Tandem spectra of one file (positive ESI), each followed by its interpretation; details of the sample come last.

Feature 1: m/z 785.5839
782.5719 = 12%
781.5602 = 11%
780.5380 = 10%
753.7645 = 9%
726.5574 = 29%
725.5609 = 13% = C41H78N2O6P+
722.4539 = 9%
698.9785 = 10%
667.4814 = 11%
666.4794 = 9%
543.5123 = 15%
532.8781 = 9%
341.3218 = 10% = C25H41+
306.9799 = 9%
237.2223 = 10% = C16H29O+
198.8715 = 9%
185.0751 = 12%
184.1107 = 12%
184.0727 = 100% = C5H15NO4P+
146.9809 = 11%
129.0602 = 11%
87.0467 = 10%
ID: Likely formula C43H78NO8P ([M+NH4]+, ion C43H82N2O8P+). Elutes at 7.6 min.

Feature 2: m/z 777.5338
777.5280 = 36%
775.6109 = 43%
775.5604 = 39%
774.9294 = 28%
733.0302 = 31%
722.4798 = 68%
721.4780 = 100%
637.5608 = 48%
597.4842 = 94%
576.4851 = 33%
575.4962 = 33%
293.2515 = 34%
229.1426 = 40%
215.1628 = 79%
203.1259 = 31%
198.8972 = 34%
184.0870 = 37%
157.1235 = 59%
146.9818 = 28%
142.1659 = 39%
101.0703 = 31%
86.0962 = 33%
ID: Fragments with one fitting formula: 157.1235 C9H17O2+, 101.0703 C4H9N2O+, 86.0962 C5H12N+. Possible markers: 86.0962 (leucine or isoleucine immonium). Elutes at 11.0 min.

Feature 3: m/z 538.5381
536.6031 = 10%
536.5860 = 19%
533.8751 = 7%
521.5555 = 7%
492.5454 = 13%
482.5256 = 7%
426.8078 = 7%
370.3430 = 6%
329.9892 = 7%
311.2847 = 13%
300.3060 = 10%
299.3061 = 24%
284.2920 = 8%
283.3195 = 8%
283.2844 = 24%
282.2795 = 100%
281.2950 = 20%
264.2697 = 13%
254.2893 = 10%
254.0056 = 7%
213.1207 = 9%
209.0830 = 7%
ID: Best ion formula, uncertain: C34H69N2O2+. What was isolated is the M+1 isotope of that ion. Elutes at 11.1 min.

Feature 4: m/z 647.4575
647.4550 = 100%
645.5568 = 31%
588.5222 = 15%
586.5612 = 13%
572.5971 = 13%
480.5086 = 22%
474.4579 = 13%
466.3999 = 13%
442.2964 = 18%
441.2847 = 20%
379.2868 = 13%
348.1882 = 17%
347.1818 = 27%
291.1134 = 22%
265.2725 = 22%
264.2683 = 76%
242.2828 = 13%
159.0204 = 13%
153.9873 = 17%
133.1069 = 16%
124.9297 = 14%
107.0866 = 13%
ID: Fragments with one fitting formula: 107.0866 C8H11+. Elutes at 11.0 min.

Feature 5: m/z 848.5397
782.5640 = 20%
781.5527 = 41%
780.5516 = 100%
721.4855 = 16%
614.9196 = 9%
597.4951 = 11% = C34H71NaO4P+
576.5013 = 10%
574.7584 = 9%
500.3256 = 9%
438.7920 = 11%
410.8603 = 10%
328.3231 = 9% = C20H42NO2+
325.8138 = 9%
281.1247 = 10%
226.9503 = 23%
216.9216 = 10%
190.1066 = 9% = C8H16NO4+
183.1173 = 9% = C14H15+
146.9785 = 12%
132.0882 = 9%
129.0446 = 13%
124.0890 = 9%
ID: Best ion formula, uncertain: C45H80NNaO10P+. This ion alone may not settle the call. Elutes at 13.2 min.

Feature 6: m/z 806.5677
806.5691 = 21% = precursor
804.5529 = 11%
786.7709 = 7%
747.4833 = 16%
650.5368 = 7%
625.5286 = 7%
625.0756 = 7%
624.5007 = 14%
623.5040 = 17%
575.4872 = 8%
550.2391 = 7%
271.1917 = 9% = C15H27O4+
252.2691 = 7% = C17H34N+
215.1538 = 7%
193.1195 = 9%
185.0753 = 16%
184.0736 = 100% = C5H15NO4P+
151.0925 = 7%
150.1021 = 7%
146.9823 = 35%
117.0911 = 7% = C6H13O2+
87.0430 = 14% = C4H7O2+
ID: Likely formula C46H80NO8P ([M+H]+, ion C46H81NO8P+). Class: Glycerophospholipids. Elutes at 10.3 min.

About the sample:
Instrument: maXis
Run type: blank
Study: CF Strains ASM Media
Accession: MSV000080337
